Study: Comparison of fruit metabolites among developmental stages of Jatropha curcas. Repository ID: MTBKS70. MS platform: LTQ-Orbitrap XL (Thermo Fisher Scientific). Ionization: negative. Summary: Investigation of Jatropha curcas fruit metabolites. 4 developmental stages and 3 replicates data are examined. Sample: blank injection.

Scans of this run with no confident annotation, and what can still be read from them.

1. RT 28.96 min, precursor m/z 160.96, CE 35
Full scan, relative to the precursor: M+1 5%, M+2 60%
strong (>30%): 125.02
Ion formula C6H3Cl2O-; adduct and structure open. May be an in-source fragment.

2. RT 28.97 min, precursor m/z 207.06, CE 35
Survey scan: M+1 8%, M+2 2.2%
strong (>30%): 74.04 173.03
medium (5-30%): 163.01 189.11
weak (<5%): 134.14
Tentative composition C10H11N2OS-. May be an in-source fragment.

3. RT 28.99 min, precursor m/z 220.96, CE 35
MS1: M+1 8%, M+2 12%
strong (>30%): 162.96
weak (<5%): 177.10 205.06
Ion formula C8H5Cl2O3-; adduct and structure open. The selected precursor is its M+2 isotope peak.

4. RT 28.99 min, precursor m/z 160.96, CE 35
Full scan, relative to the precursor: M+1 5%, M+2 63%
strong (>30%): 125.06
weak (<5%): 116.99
Ion formula C6H3Cl2O-; adduct and structure open. May be an in-source fragment.

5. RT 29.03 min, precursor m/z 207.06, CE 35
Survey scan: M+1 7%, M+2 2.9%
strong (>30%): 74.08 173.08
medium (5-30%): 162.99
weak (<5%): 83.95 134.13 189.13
Tentative composition C10H11N2OS-. May be an in-source fragment.

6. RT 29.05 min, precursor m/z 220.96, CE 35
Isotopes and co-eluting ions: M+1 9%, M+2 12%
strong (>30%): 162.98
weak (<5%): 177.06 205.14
Tentative composition C8H5Cl2O3-. The selected precursor is its M+2 isotope peak.

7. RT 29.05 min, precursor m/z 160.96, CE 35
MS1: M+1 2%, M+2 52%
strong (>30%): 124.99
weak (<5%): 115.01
Tentative composition C6H3Cl2O-. May be an in-source fragment.

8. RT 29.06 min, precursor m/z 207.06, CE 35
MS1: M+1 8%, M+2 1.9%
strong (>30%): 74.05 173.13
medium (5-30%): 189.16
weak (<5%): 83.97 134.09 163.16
Tentative composition C10H11N2OS-. May be an in-source fragment.

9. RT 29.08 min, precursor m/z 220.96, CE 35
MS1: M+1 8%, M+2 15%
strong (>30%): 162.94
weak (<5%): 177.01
Tentative composition C8H5Cl2O3-. The selected precursor is its M+2 isotope peak.

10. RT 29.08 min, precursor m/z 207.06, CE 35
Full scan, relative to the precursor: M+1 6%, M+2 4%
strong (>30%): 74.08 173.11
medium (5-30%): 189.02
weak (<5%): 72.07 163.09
Tentative composition C10H11N2OS-. May be an in-source fragment.

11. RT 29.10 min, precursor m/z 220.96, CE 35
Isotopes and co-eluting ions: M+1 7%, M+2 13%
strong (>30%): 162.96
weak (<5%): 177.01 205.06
Ion formula C8H5Cl2O3-; adduct and structure open. The selected precursor is its M+2 isotope peak.

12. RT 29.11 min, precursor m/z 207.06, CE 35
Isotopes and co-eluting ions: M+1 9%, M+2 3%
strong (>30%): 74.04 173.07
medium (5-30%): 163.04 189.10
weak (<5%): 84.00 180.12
Tentative composition C10H11N2OS-. May be an in-source fragment.

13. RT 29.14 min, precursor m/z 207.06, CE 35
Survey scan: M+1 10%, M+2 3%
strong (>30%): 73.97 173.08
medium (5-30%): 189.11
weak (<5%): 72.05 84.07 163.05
Tentative composition C10H11N2OS-. May be an in-source fragment.

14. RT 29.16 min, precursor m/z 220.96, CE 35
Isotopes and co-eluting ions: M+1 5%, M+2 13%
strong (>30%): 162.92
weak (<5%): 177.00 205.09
Ion formula C8H5Cl2O3-; adduct and structure open. The selected precursor is its M+2 isotope peak.

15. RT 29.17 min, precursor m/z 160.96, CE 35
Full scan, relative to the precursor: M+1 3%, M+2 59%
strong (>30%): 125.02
Ion formula C6H3Cl2O-; adduct and structure open. May be an in-source fragment.

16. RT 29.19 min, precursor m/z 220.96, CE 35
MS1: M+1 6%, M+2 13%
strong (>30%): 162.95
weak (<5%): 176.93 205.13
Tentative composition C8H5Cl2O3-. The selected precursor is its M+2 isotope peak.

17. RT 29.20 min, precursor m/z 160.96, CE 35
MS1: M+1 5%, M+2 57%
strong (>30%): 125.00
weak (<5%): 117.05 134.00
Tentative composition C6H3Cl2O-. May be an in-source fragment.

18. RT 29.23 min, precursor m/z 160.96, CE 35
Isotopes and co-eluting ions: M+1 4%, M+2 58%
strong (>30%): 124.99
Tentative composition C6H3Cl2O-. May be an in-source fragment.

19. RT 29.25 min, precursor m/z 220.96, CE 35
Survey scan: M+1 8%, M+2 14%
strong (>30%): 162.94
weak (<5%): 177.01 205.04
Tentative composition C8H5Cl2O3-. The selected precursor is its M+2 isotope peak.

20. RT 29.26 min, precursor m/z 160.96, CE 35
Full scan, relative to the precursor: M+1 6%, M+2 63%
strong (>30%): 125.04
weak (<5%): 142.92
Ion formula C6H3Cl2O-; adduct and structure open. May be an in-source fragment.

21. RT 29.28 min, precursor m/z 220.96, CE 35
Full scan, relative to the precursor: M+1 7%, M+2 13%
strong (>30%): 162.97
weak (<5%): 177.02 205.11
Tentative composition C8H5Cl2O3-. The selected precursor is its M+2 isotope peak.

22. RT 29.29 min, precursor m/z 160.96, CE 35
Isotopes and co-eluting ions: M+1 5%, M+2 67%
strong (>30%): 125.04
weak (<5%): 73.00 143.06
Ion formula C6H3Cl2O-; adduct and structure open. May be an in-source fragment.

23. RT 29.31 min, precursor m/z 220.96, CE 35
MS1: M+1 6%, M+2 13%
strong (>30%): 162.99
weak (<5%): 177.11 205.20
Tentative composition C8H5Cl2O3-. The selected precursor is its M+2 isotope peak.

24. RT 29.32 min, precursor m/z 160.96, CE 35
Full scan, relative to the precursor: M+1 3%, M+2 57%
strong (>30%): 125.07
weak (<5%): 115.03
Ion formula C6H3Cl2O-; adduct and structure open. May be an in-source fragment.

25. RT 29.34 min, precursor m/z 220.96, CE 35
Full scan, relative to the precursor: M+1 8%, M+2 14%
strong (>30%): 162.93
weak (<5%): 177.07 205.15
Ion formula C8H5Cl2O3-; adduct and structure open. The selected precursor is its M+2 isotope peak.

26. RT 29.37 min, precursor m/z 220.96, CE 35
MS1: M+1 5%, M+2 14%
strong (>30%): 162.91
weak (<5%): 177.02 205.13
Tentative composition C8H5Cl2O3-. The selected precursor is its M+2 isotope peak.

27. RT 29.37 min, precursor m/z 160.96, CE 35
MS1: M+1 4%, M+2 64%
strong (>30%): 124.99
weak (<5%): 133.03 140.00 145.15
Ion formula C6H3Cl2O-; adduct and structure open. May be an in-source fragment.

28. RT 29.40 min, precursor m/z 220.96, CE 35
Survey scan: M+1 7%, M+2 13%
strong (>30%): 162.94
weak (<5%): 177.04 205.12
Tentative composition C8H5Cl2O3-. The selected precursor is its M+2 isotope peak.

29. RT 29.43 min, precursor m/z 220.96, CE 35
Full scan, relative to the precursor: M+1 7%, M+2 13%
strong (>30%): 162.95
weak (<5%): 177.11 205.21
Ion formula C8H5Cl2O3-; adduct and structure open. The selected precursor is its M+2 isotope peak.
